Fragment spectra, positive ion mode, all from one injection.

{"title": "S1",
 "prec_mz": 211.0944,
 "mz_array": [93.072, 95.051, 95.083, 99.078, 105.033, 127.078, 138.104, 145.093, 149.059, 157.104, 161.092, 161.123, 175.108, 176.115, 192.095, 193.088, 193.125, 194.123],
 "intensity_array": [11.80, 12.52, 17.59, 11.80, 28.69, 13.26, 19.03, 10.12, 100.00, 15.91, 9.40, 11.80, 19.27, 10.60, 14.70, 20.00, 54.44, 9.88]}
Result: The ion is C11H15O4+. A better scan would help confirm this. It comes off at 5.0 min.

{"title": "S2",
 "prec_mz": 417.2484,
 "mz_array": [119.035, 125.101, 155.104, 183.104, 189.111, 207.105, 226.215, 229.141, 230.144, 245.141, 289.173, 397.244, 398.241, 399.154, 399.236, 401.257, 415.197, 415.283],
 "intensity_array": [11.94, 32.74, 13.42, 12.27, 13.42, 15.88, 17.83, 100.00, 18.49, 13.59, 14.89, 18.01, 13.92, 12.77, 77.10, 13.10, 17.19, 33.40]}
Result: Ion formula probably C21H37O8+. It comes off at 5.0 min.

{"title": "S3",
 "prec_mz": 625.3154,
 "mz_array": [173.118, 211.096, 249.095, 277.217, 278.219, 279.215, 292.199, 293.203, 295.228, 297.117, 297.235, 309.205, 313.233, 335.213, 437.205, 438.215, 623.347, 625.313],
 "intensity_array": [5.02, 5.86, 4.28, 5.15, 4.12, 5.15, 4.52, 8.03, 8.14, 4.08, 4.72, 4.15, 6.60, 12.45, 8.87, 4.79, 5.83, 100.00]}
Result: The ion is C30H50NaO12+. This ion alone may not settle the call. (p = 0.95). It comes off at 5.2 min.
Peak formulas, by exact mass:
  625.313 = C30H50NaO12+ precursor
  437.205 = C19H33O11+
  313.233 = C16H34NaO4+
  297.117 = C11H21O9+
  279.215 = C14H31O5+
  173.118 = C9H17O3+

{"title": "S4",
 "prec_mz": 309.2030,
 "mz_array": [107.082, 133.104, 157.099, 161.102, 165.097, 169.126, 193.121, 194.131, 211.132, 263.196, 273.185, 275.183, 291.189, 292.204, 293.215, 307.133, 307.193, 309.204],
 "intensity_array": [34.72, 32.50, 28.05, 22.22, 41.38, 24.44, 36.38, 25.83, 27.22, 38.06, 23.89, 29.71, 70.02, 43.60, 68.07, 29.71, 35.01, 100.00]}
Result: Ion formula probably C18H29O4+. A better scan would help confirm this. Some main peaks are unassigned, so the spectrum may be mixed. It comes off at 5.1 min.

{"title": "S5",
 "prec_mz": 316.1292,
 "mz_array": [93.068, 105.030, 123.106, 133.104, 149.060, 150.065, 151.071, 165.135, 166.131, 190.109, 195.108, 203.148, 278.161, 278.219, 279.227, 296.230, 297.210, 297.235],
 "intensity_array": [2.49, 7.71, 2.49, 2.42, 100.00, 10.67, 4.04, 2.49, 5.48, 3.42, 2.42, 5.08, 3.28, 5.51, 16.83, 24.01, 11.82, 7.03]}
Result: Likely formula C16H17N3O4 ([M+H]+, ion C16H18N3O4+). A better scan would help confirm this. (p = 0.75). It comes off at 5.2 min.
Peak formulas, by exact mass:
  149.060 = C9H9O2+
  105.030 = C2H5N2O3+

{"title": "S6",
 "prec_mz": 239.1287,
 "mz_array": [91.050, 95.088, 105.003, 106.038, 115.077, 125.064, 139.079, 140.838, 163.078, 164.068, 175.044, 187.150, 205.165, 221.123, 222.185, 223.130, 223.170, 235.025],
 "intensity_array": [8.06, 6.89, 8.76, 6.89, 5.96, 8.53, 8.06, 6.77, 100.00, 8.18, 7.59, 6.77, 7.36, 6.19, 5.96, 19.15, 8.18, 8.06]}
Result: The ion is C13H19O4+. A better scan would help confirm this. Some main peaks are unassigned, so the spectrum may be mixed. It comes off at 5.0 min.

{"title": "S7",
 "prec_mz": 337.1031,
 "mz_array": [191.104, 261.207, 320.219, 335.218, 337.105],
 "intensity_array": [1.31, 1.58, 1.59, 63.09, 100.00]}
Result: Ion formula probably C18H18NaO5+. This ion alone may not settle the call. It comes off at 5.1 min.

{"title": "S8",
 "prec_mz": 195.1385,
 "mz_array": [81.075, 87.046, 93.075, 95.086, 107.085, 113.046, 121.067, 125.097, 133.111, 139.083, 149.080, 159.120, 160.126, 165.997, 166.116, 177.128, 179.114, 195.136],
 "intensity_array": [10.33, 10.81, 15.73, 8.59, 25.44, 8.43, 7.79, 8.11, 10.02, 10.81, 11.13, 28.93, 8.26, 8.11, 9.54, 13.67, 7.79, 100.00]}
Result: The ion is C12H19O2+. A better scan would help confirm this. It comes off at 5.3 min.

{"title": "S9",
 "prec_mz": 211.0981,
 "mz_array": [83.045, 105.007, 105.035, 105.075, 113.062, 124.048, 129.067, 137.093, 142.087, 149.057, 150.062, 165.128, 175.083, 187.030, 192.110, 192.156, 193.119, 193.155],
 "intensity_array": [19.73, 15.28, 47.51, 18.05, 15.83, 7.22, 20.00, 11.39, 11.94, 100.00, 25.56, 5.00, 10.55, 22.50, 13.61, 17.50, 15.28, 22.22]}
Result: The ion is C11H15O4+. A better scan would help confirm this. Some main peaks are unassigned, so the spectrum may be mixed. It comes off at 5.0 min.

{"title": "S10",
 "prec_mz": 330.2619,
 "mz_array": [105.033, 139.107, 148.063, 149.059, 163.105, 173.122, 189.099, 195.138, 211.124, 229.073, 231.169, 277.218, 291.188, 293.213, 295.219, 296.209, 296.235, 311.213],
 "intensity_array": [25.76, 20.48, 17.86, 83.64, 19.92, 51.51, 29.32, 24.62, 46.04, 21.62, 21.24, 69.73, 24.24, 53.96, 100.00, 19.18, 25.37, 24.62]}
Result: Ion formula probably C18H36NO4+. A better scan would help confirm this. Some main peaks are unassigned, so the spectrum may be mixed. It comes off at 5.2 min.

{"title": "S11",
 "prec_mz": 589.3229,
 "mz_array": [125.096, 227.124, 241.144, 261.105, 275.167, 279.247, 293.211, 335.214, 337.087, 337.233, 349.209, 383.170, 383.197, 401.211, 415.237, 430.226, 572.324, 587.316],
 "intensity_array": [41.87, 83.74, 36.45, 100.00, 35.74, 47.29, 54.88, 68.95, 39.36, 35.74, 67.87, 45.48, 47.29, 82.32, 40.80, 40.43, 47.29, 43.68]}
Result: The ion is C29H49O12+. A better scan would help confirm this. It comes off at 5.1 min.

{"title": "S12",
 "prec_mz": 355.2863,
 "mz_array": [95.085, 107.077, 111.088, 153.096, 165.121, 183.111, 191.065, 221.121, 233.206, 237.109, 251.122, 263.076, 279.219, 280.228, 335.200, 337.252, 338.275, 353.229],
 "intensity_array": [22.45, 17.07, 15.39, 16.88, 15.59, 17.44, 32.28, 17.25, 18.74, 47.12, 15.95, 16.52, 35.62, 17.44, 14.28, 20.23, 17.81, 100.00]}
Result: Ion formula probably C21H39O4+. A better scan would help confirm this. Some main peaks are unassigned, so the spectrum may be mixed. It comes off at 5.1 min.

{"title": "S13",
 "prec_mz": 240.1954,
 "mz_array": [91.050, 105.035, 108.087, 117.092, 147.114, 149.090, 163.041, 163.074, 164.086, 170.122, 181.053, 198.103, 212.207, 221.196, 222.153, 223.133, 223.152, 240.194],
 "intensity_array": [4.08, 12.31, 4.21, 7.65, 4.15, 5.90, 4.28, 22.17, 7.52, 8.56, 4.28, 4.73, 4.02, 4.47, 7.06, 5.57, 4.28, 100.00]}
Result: Ion formula probably C14H26NO2+. A better scan would help confirm this. It comes off at 5.2 min.

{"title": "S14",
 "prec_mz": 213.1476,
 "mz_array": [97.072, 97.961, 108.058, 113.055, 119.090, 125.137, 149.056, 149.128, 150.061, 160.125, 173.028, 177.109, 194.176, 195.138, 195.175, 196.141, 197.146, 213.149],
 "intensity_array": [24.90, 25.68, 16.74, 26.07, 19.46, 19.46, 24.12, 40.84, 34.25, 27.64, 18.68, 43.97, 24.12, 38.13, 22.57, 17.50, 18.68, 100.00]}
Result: The ion is C12H21O3+. A better scan would help confirm this. Some main peaks are unassigned, so the spectrum may be mixed. It comes off at 5.3 min.

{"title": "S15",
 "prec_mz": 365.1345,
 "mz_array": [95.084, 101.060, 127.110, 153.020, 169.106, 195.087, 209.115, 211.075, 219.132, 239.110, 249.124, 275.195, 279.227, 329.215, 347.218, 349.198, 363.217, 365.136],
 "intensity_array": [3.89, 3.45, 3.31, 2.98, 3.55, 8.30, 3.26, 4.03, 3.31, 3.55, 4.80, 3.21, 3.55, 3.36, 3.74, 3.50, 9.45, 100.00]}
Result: The ion is C20H22NaO5+. This ion alone may not settle the call. It comes off at 5.2 min.

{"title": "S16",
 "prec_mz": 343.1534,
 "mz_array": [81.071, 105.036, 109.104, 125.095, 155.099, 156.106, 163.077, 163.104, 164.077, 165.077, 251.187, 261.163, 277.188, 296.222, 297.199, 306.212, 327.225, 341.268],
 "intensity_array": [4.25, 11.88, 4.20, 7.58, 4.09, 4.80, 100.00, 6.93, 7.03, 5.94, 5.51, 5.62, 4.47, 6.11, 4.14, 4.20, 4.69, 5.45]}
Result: Tentatively Di(propylene glycol) dibenzoate, CC(COCC(C)OC(=O)c1ccccc1)OC(=O)c1ccccc1 (C20H22O5, [M+H]+). (p = 0.54). It comes off at 5.2 min.
Peak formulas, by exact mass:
  165.077 = C6H13O5+
  163.077 = C10H11O2+
  125.095 = C8H13O+
  81.071 = C6H9+
Possible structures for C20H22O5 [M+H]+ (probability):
  Di(propylene glycol) dibenzoate, CC(COCC(C)OC(=O)c1ccccc1)OC(=O)c1ccccc1: 0.54
  2-(2-benzoyloxypropoxy)propyl benzoate, CC(COC(=O)c1ccccc1)OCC(C)OC(=O)c1ccccc1: 0.04
  something else: 0.42

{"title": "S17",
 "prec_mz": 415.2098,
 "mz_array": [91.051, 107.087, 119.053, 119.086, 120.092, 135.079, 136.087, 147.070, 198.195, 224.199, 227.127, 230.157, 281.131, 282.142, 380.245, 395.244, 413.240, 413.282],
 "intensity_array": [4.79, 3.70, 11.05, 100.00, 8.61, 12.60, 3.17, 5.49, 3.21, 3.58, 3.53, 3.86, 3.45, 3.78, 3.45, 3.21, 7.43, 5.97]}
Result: Likely formula C24H30O6 ([M+H]+, ion C24H31O6+). (p = 0.80). It comes off at 5.2 min.
Peak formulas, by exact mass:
  135.079 = C9H11O+
  119.086 = C9H11+

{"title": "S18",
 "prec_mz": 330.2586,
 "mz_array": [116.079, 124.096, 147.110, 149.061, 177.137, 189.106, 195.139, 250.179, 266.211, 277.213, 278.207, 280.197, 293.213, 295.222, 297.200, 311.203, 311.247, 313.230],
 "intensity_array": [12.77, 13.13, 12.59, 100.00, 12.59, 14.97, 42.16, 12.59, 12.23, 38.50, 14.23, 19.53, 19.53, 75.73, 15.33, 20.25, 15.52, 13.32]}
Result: Ion formula probably C18H36NO4+. A better scan would help confirm this. Some main peaks are unassigned, so the spectrum may be mixed. It comes off at 5.3 min.

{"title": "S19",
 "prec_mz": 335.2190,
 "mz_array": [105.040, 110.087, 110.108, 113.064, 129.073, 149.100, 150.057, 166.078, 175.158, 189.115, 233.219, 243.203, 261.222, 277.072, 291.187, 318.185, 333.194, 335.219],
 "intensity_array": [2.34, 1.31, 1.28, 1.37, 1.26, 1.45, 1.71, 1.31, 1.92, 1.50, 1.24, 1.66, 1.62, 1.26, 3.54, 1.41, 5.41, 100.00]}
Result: Ion formula probably C18H32NaO4+. This ion alone may not settle the call. It comes off at 5.2 min.

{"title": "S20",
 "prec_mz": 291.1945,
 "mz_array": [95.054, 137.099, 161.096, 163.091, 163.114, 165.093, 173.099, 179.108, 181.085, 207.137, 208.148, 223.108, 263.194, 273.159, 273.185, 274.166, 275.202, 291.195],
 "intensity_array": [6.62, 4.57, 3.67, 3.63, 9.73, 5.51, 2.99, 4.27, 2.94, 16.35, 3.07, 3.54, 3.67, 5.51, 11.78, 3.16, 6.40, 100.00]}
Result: Ion formula probably C18H27O3+. It comes off at 5.3 min.

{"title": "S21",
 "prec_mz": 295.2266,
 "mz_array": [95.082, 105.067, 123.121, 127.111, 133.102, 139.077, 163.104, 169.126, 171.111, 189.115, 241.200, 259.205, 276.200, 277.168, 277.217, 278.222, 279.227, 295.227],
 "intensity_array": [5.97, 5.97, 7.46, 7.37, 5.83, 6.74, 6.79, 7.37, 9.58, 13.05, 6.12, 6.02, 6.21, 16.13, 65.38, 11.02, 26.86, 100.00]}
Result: The ion is C18H31O3+. It comes off at 5.2 min.

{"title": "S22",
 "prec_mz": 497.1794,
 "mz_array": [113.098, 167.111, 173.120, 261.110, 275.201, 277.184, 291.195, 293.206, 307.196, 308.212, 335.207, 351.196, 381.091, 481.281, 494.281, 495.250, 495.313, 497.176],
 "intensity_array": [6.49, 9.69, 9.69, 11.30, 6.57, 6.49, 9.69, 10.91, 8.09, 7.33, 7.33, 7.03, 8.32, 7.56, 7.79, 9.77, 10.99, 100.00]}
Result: Ion formula probably C25H30NaO9+. A better scan would help confirm this. It comes off at 5.0 min.

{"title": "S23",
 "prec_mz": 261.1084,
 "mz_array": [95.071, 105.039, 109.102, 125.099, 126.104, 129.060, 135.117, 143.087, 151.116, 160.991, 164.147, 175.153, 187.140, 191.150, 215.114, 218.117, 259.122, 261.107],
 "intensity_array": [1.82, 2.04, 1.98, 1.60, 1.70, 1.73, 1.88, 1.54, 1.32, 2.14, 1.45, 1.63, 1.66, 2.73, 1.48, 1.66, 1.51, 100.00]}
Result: Ion formula probably C13H18NaO4+. This ion alone may not settle the call. It comes off at 5.0 min.

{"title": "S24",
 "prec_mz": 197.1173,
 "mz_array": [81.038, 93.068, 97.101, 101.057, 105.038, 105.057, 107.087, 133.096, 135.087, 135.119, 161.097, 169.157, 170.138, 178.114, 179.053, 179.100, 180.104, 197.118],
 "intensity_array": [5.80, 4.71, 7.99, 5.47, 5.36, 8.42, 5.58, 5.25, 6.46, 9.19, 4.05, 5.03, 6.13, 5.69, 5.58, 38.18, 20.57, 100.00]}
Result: The ion is C11H17O3+. A better scan would help confirm this. It comes off at 5.1 min.

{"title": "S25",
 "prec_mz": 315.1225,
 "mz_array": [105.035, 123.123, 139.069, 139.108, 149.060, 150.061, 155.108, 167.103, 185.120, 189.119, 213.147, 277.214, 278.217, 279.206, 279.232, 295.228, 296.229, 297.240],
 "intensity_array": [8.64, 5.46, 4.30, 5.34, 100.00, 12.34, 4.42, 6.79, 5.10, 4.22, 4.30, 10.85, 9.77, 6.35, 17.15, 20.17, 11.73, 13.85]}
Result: Tentatively Diethylene glycol dibenzoate, O=C(OCCOCCOC(=O)c1ccccc1)c1ccccc1 or a related isomer (C18H18O5, [M+H]+). (p = 0.57). It comes off at 5.3 min.
Peak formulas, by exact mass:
  149.060 = C9H9O2+
  105.035 = C7H5O+
Possible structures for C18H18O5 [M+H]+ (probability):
  Diethylene glycol dibenzoate, O=C(OCCOCCOC(=O)c1ccccc1)c1ccccc1: 0.43
  something else: 0.57

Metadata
Source given for the study: environmental samples
MS platform: maXis
Run details: treatment: cadaver decomposition; method: reverse phase C18, positive ESI, maXis II; material: soil swab near human cadaver; setting: semi-arid steppe facility
Data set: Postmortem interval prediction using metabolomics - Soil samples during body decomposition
